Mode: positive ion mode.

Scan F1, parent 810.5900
m/z 184.0211 (216) m/z 627.5776 (175)(C39H80O3P+ loss of C7H5NO5) m/z 751.5593 (1000)(C44H80O7P+ loss of C2H5NO)
Assignment: Ion formula probably C46H85NO8P+. A better scan would help confirm this. Confidence 0.69. It comes off at 2985 s.

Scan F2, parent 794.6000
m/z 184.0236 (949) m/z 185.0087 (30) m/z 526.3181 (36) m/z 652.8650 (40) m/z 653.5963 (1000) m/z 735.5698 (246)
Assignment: Ion formula probably C46H85NO7P+. A better scan would help confirm this. It comes off at 2987 s.

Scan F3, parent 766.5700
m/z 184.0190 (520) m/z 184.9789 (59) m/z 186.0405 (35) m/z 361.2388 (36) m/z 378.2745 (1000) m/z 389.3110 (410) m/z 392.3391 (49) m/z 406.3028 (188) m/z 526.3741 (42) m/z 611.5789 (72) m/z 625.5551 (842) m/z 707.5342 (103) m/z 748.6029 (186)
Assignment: Ion formula C44H81NO7P+; adduct and structure open. It comes off at 2993 s.

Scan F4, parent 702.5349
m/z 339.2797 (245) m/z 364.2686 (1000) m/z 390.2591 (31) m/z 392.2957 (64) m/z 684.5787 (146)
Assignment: Ion formula probably C39H77NO7P+. A better scan would help confirm this. It comes off at 3001 s.

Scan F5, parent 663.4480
m/z 439.2002 (34) m/z 495.2619 (251)(C30H40O4P+ loss of C12H24) m/z 551.3248 (1000)(C34H48O4P+ loss of C8H16) m/z 607.3869 (885)(C38H56O4P+ loss of C4H8) m/z 663.4492 (251)(C42H64O4P+ (precursor))
Assignment: [M+H]+ of C42H63O4P; best candidate, uncertain: Tris(2,4-di-tert-butylphenyl)phosphate, CC(C)(C)c1ccc(OP(=O)(Oc2ccc(C(C)(C)C)cc2C(C)(C)C)Oc2ccc(C(C)(C)C)cc2C(C)(C)C)c(C(C)(C)C)c1. Class: Organic phosphoric acids and derivatives. Confidence 0.50. It comes off at 3005 s.
Structure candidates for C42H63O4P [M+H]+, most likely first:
  Tris(2,4-di-tert-butylphenyl)phosphate, CC(C)(C)c1ccc(OP(=O)(Oc2ccc(C(C)(C)C)cc2C(C)(C)C)Oc2ccc(C(C)(C)C)cc2C(C)(C)C)c(C(C)(C)C)c1, p=50%
  something else, p=50%

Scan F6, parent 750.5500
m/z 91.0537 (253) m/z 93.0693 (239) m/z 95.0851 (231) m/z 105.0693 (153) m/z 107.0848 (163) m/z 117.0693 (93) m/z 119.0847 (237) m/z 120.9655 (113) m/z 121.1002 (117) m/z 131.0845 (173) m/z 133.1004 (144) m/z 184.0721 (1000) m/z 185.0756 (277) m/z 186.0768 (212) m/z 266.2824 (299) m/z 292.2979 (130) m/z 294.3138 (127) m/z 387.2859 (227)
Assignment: Fragments with one fitting formula: 133.1004 C10H13+, 131.0845 C10H11+, 121.1002 C9H13+, 119.0847 C9H11+, 117.0693 C9H9+, 107.0848 C8H11+, 105.0693 C8H9+, 95.0851 C7H11+, 93.0693 C7H9+, 91.0537 C7H7+. Possible markers: 91.0537 (benzyl or tropylium). It comes off at 3006 s.

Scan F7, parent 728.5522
m/z 337.2721 (227)(C21H37O3+) m/z 339.2729 (47) m/z 364.2390 (90) m/z 365.2966 (33) m/z 390.2704 (223) m/z 392.2885 (1000)(C20H43NO4P+) m/z 710.5679 (154)
Assignment: Ion formula probably C41H79NO7P+. A better scan would help confirm this. Confidence 0.69. It comes off at 3011 s.

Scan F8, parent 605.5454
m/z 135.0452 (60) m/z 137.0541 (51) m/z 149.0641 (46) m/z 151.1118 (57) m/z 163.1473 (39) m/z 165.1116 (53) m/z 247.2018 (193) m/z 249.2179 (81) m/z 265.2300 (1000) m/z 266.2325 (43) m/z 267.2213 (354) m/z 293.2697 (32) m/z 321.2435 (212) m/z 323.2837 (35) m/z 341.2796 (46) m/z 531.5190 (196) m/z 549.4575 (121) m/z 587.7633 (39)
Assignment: Ion formula probably C39H73O4+. A better scan would help confirm this. It comes off at 3017 s.

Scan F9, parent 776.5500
m/z 184.0003 (237)(C3H7NO6P+) m/z 185.0043 (35) m/z 385.2532 (360) m/z 387.2538 (47) m/z 390.2638 (115) m/z 392.2757 (1000)(C23H38NO4+) m/z 591.5547 (48) m/z 635.5576 (66) m/z 732.5063 (34) m/z 733.5401 (78) m/z 758.5664 (164)
Assignment: Ion formula probably C45H79NO7P+. A better scan would help confirm this. Confidence 0.72. It comes off at 3018 s.

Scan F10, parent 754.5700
m/z 362.3007 (31) m/z 363.2854 (305)(C23H39O3+) m/z 364.2539 (116) m/z 391.4319 (57) m/z 392.2938 (1000)(C27H38NO+) m/z 393.2804 (123) m/z 394.2800 (69) m/z 613.5768 (394) m/z 736.6052 (187)
Assignment: Ion formula probably C43H81NO7P+. Confidence 0.50. It comes off at 3046 s.

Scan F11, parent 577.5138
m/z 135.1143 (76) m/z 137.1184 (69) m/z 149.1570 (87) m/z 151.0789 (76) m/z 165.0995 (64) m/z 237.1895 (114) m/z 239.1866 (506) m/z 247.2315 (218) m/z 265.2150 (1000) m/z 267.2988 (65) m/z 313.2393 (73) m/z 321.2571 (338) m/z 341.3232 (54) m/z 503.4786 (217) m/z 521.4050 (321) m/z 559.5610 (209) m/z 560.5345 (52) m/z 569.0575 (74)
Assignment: Ion formula probably C37H69O4+. A better scan would help confirm this. It comes off at 3066 s.

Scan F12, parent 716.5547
m/z 184.0323 (76) m/z 325.2551 (73) m/z 339.2703 (252) m/z 364.2450 (82)(C21H34NO4+) m/z 378.2652 (1000) m/z 392.2799 (342) m/z 575.5159 (41) m/z 698.5656 (192)
Assignment: Ion formula C40H79NO7P+; adduct and structure open. Class: Glycerophospholipids. A better scan would help confirm this. Confidence 0.98. It comes off at 3070 s.

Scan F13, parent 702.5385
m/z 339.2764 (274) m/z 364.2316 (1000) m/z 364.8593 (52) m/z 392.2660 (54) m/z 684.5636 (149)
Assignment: Ion formula probably C39H77NO7P+. A better scan would help confirm this. It comes off at 3071 s.

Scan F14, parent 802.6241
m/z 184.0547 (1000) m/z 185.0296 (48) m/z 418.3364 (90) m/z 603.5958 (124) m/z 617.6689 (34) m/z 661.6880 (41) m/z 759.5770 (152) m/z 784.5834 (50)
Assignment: Ion formula probably C45H89NO8P+. A better scan would help confirm this. Much of the strong signal is not assigned to this ion. It comes off at 3073 s.

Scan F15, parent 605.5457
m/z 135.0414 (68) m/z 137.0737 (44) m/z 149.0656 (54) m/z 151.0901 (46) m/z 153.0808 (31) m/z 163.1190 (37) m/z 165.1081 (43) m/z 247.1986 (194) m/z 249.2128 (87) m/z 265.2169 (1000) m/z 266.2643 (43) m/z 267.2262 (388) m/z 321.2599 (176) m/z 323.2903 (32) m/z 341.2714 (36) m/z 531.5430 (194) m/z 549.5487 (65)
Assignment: Ion formula C39H73O4+; adduct and structure open. A better scan would help confirm this. It comes off at 3077 s.

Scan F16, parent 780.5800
m/z 183.9961 (94) m/z 266.2112 (34) m/z 364.2412 (651) m/z 387.2620 (53)(C21H40O4P+) m/z 388.2616 (104)(C27H34NO+) m/z 389.2794 (101) m/z 390.2492 (248) m/z 391.2872 (97) m/z 392.2609 (261) m/z 393.2668 (240) m/z 394.2760 (129) m/z 417.3130 (366)(C30H41O+) m/z 418.2631 (129) m/z 420.3569 (39) m/z 421.2996 (50) m/z 639.5787 (1000)(C40H80O3P+ loss of C5H3NO4) m/z 721.4808 (71) m/z 762.6039 (243)
Assignment: Ion formula probably C45H83NO7P+. A better scan would help confirm this. Confidence 0.71. It comes off at 3080 s.

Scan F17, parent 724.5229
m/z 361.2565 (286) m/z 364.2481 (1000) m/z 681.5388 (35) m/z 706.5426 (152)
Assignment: Ion formula C41H75NO7P+; adduct and structure open. A better scan would help confirm this. It comes off at 3092 s.

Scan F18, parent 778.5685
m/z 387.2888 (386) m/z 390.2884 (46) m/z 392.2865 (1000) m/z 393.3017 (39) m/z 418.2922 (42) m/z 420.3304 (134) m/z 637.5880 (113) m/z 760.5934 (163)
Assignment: Ion formula C45H81NO7P+; adduct and structure open. It comes off at 3096 s.

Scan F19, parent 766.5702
m/z 184.0217 (232) m/z 361.2609 (244) m/z 378.2541 (61) m/z 406.3032 (1000)(C25H42O4+•) m/z 625.5493 (541)(C42H73O3+ loss of C2H8NO4P) m/z 707.5366 (86) m/z 748.6249 (165)
Assignment: Ion formula probably C44H81NO7P+. A better scan would help confirm this. Confidence 0.73. It comes off at 3099 s.

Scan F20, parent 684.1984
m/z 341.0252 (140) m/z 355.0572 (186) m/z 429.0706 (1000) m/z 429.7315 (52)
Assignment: Reads as siloxane background ion. A better scan would help confirm this. Confidence 0.93. It comes off at 3102 s.

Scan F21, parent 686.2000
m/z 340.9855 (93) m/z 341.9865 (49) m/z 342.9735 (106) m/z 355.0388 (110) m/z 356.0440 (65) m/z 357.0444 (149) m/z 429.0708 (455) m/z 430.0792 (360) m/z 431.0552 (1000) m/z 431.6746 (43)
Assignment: Reads as siloxane background ion. A better scan would help confirm this. Confidence 0.77. It comes off at 3105 s.

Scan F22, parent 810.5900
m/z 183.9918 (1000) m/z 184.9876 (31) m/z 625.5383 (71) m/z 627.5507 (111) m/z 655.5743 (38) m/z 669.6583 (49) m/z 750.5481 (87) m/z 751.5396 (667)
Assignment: Ion formula probably C46H85NO8P+. A better scan would help confirm this. It comes off at 3108 s.

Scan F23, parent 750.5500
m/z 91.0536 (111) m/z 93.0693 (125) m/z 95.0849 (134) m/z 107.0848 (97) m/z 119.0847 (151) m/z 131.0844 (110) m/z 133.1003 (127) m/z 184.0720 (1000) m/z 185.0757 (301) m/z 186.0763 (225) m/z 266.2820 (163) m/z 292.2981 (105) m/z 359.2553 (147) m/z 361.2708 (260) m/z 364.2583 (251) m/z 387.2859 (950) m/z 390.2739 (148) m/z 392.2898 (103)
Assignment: Fragments with one fitting formula: 133.1003 C10H13+, 131.0844 C10H11+, 119.0847 C9H11+, 107.0848 C8H11+, 95.0849 C7H11+, 93.0693 C7H9+, 91.0536 C7H7+. It comes off at 3109 s.

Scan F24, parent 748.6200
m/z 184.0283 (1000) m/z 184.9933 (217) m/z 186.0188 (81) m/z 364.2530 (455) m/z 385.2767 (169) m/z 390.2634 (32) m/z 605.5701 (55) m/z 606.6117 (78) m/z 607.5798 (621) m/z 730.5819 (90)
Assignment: Ion formula probably C42H87NO7P+. A better scan would help confirm this. It comes off at 3115 s.

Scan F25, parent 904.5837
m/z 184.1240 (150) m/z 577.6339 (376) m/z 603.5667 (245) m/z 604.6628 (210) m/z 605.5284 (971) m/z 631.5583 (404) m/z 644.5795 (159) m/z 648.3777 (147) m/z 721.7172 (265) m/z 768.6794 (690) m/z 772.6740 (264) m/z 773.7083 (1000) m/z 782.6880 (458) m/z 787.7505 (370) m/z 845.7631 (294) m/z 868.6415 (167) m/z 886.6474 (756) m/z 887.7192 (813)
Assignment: Ion formula probably C47H87NO13P+. Much of the strong signal is not assigned to this ion. It comes off at 3122 s.

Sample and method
Sample origin: Homo sapiens
Mass spectrometer: LTQ Orbitrap Velos
Preparation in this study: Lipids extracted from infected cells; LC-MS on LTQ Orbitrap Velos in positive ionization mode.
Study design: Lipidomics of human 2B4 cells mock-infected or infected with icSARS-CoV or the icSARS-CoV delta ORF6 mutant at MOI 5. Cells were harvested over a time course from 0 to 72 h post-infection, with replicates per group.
Sample: treatment: icSARS-CoV delta ORF6 mutant infection; strain: 2B4; material: cells; time: 12 h post-infection; dose: MOI 5; method: lipidomics, positive ionization, LTQ Orbitrap Velos
Data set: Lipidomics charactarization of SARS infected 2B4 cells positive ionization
